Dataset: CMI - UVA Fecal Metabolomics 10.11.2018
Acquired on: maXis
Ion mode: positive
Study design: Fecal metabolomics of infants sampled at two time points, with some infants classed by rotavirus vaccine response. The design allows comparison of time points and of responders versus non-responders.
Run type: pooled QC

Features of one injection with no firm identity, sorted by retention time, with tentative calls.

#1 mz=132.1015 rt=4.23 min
# low, 0-10%
78.995 82.976 86.976 90.904 90.942 116.037 117.041
# mid, 10-40%
87.098 113.967 132.103 [C6H14NO2+ precursor]
# high, 40-100%
86.096 [C5H12N+ (CH2O2 lost)]
Annotation: Tentatively Leucine, CC(C)CC(N)C(=O)O or a related isomer (C6H13NO2, [M+H]+). Class: Carboxylic acids and derivatives. A better scan would help confirm this. Confidence 0.59.
Ranked candidates for C6H13NO2 [M+H]+: 0.59 Leucine, CC(C)CC(N)C(=O)O; 0.05 Isoleucine, CCC(C)C(N)C(=O)O; 0.36 not listed

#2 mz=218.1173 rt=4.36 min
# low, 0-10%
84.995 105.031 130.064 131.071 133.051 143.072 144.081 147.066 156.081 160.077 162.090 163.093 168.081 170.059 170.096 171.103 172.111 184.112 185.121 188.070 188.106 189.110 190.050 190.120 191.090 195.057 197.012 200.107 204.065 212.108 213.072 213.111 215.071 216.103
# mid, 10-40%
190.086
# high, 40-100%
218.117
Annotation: Ion C13H16NO2+, likely [M+H]+ of C13H15NO2; structure open.

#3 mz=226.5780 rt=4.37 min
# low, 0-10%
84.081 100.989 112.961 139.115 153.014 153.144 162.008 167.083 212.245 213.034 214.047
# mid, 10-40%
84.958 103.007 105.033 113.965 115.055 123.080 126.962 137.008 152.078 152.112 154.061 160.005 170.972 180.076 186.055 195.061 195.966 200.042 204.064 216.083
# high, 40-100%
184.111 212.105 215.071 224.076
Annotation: No annotation.
